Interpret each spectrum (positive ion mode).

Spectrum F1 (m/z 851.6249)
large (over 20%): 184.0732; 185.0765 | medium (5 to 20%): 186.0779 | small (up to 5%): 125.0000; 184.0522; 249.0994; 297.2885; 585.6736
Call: Best ion formula, uncertain: C48H88N2O8P+. Another ion of the same compound would help confirm this. Retention 816 s. CE 30.
Fragment ions: m/z 184.0732 C5H15NO4P+

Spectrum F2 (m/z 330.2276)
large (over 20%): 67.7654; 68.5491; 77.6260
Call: Ion formula C17H32NO5+; adduct and structure open. This scan alone may not settle the call. Much of the strong signal is not assigned to this ion. Retention 816 s. CE 30.

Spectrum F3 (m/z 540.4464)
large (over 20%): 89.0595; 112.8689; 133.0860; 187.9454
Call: C28H62NO8+; most likely C28H58O8 as [M+NH4]+. No structure assigned. The spectrum may be mixed. Retention 819 s. CE 30.
Possible structures for C28H58O8 [M+NH4]+ (probability): 37% CCCCCCCCCCCCCCOCCOCCOCCOCCOCCOCCOCCO; 63% other

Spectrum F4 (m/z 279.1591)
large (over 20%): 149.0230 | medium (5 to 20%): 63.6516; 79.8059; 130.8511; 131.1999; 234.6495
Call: Ion formula C16H23O4+; adduct and structure open. This scan alone may not settle the call. Retention 815 s. CE 30.
Fragment ions: m/z 149.0230 C8H5O3+
Possible structures for C16H22O4 [M+H]+ (probability): 24% Dibutyl phthalate, CCCCOC(=O)c1ccccc1C(=O)OCCCC; 13% Diisobutyl phthalate, CC(C)COC(=O)c1ccccc1C(=O)OCC(C)C; 63% other

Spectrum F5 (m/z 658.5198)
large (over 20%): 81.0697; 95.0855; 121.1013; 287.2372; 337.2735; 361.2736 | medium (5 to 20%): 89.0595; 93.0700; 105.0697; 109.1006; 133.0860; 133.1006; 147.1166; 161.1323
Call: Small ions: 161.1323 C12H17+, 147.1166 C11H15+, 133.1006 C10H13+, 133.0860 C6H13O3+, 121.1013 C9H13+, 109.1006 C8H13+, 105.0697 C8H9+, 95.0855 C7H11+, 93.0700 C7H9+, 89.0595 C4H9O2+, 81.0697 C6H9+. Often a marker: 133.0860 (polyethylene glycol unit), 89.0595 (polyethylene glycol unit); isomers are possible. The spectrum may be mixed. Retention 816 s. CE 30.

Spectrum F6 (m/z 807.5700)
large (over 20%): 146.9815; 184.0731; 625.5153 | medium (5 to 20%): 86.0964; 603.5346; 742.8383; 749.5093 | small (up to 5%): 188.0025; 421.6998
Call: Best ion formula, uncertain: C46H81NO8P+. What was isolated is the M+1 isotope of that ion. Retention 817 s. CE 30.

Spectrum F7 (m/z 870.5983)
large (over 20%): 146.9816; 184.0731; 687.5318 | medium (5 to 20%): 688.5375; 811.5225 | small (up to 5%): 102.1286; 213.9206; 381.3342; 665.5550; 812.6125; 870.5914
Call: Best ion formula, uncertain: C49H86NNaO8P+. The spectrum may be mixed. Retention 816 s. CE 30.
Fragment ions: m/z 146.9816 C2H5NaO4P+; m/z 811.5225 C46H77NaO8P+ loss of C3H9N; m/z 870.5914 C49H86NNaO8P+ precursor

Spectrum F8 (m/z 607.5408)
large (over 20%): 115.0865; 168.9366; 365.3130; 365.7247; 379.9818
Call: Best ion formula, uncertain: C37H71N2O4+. Retention 819 s. CE 30.

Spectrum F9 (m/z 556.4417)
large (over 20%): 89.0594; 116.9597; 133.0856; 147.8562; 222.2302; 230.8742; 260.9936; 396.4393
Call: [M+NH4]+ of C28H58O9; a weak lead is Octaethylene glycol monododecyl ether, CCCCCCCCCCCCOCCOCCOCCOCCOCCOCCOCCOCCO or something close to it. Retention 819 s. CE 30.

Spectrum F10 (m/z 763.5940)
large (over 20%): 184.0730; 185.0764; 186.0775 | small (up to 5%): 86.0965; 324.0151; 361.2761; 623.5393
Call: Best ion formula, uncertain: C41H84N2O8P+. Retention 817 s. CE 30.
Fragment ions: m/z 86.0965 C5H12N+; m/z 184.0730 C5H15NO4P+

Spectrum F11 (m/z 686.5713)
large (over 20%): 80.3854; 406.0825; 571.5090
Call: Best ion formula, uncertain: C43H76NO5+. This scan alone may not settle the call. Much of the strong signal is not assigned to this ion. Retention 817 s. CE 30.

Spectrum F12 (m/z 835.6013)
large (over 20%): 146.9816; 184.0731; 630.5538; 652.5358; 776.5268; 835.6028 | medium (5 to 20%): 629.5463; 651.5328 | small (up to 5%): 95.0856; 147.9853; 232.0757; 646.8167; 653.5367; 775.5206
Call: Best ion formula, uncertain: C48H85NO8P+. What was isolated is the M+1 isotope of that ion. Retention 817 s. CE 30.

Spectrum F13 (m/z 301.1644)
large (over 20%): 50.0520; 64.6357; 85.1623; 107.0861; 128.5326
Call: Best ion formula, uncertain: C15H25O6+. Another ion of the same compound would help confirm this. Much of the strong signal is not assigned to this ion. Retention 817 s. CE 30.

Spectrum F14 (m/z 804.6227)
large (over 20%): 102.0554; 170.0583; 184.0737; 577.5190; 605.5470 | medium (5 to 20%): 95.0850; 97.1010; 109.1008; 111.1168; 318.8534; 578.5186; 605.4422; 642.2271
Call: Small ions: 111.1168 C8H15+, 109.1008 C8H13+, 97.1010 C7H13+, 95.0850 C7H11+. Retention 816 s. CE 30.

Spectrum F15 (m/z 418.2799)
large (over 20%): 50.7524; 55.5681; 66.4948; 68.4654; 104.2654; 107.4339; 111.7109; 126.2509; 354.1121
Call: Best ion formula, uncertain: C21H40NO7+. This scan alone may not settle the call. Much of the strong signal is not assigned to this ion. The spectrum may be mixed. Retention 816 s. CE 30.

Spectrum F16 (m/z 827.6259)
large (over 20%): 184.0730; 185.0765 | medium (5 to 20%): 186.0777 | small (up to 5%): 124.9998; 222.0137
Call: Best ion formula, uncertain: C46H88N2O8P+. Retention 816 s. CE 30.
Fragment ions: m/z 184.0730 C5H15NO4P+

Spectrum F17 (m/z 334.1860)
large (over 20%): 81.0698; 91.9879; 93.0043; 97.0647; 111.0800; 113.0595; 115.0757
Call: Best ion formula, uncertain: C15H28NO7+. This scan alone may not settle the call. Retention 816 s. CE 30.
Fragment ions: m/z 81.0698 C6H9+; m/z 97.0647 C6H9O+; m/z 111.0800 C7H11O+; m/z 113.0595 C6H9O2+; m/z 115.0757 C6H11O2+

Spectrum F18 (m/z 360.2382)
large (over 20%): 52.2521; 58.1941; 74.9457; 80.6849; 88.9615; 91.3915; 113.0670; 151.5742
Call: Best ion formula, uncertain: C18H34NO6+. This scan alone may not settle the call. Much of the strong signal is not assigned to this ion. Retention 815 s. CE 30.

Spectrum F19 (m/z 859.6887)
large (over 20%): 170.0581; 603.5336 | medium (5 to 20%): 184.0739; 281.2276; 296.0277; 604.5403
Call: Likely the lipid PC 40:2 (C48H92NO8P, [M+NH4]+). Retention 818 s. CE 30.
Fragment ions: m/z 170.0581 C4H13NO4P+; m/z 184.0739 C5H15NO4P+; m/z 603.5336 C39H71O4+; m/z 604.5403 C35H75NO4P+

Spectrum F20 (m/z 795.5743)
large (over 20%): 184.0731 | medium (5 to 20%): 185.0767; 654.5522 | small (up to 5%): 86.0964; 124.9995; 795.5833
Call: Ion formula C45H81NO8P+; adduct and structure open. What was isolated is the M+1 isotope of that ion. The spectrum may be mixed. Retention 815 s. CE 30.

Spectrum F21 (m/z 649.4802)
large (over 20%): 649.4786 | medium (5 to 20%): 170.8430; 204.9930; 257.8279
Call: Ion formula C40H66NaO5+; adduct and structure open. Another ion of the same compound would help confirm this. Retention 819 s. CE 30.

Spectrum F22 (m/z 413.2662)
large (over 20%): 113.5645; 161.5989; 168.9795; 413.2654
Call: Ion formula C24H38NaO4+; adduct and structure open. This scan alone may not settle the call. Retention 818 s. CE 30.

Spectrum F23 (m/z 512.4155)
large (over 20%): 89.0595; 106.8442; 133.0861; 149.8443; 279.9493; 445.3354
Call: C26H58NO8+; most likely C26H54O8 as [M+NH4]+. No structure assigned. Retention 819 s. CE 30.
Fragment ions: m/z 89.0595 C4H9O2+; m/z 133.0861 C6H13O3+
Possible structures for C26H54O8 [M+NH4]+ (probability): 42% Dodecylheptaglycol, CCCCCCCCCCCCOCCOCCOCCOCCOCCOCCOCCO; 5% CCCCCCOCCOCCOCCOCCOCCOCCOCCOCCCCCC; 4% CCCCCCCOCCOCCOCCOCCOCCOCCOCCOCCCCC; 49% other

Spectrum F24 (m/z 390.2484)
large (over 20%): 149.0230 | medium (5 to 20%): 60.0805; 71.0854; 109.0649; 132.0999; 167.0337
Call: Small ions: 109.0649 C7H9O+, 71.0854 C5H11+, 60.0805 C3H10N+. Retention 818 s. CE 30.

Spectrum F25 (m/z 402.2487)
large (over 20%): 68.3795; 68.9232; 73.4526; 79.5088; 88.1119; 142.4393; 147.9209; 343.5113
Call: Best ion formula, uncertain: C20H36NO7+. Another ion of the same compound would help confirm this. Much of the strong signal is not assigned to this ion. Retention 815 s. CE 30.

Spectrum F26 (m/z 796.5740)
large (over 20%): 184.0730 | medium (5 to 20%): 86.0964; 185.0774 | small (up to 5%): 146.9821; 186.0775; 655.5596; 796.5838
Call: Best ion formula, uncertain: C45H81NO8P+. The spectrum may be mixed. Retention 818 s. CE 30.

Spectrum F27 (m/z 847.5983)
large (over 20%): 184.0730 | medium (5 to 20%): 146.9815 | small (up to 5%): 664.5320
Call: Best ion formula, uncertain: C47H86NNaO8P+. What was isolated is the M+1 isotope of that ion. Retention 817 s. CE 30.

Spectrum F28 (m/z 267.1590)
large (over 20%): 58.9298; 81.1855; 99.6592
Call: Best ion formula, uncertain: C15H23O4+. This scan alone may not settle the call. Much of the strong signal is not assigned to this ion. Retention 817 s. CE 30.

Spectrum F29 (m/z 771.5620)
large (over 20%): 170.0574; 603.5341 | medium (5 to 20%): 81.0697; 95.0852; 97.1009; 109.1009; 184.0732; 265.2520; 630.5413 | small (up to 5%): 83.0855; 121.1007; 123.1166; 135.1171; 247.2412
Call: Small ions: 109.1009 C8H13+, 97.1009 C7H13+, 95.0852 C7H11+, 81.0697 C6H9+. Retention 819 s. CE 30.

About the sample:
Sample origin: Caenorhabditis elegans
Instrument: Thermo Orbitrap ID-X Tribrid
Study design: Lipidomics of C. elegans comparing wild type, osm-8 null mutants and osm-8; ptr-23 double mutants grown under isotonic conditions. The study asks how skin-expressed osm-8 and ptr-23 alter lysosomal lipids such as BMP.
Run details: time: day 1 adult; medium: NGM plates with OP50, 51 mM NaCl; material: whole worms (day 1 adults); method: positive mode lipidomics, C18; genotype: wild type
Project: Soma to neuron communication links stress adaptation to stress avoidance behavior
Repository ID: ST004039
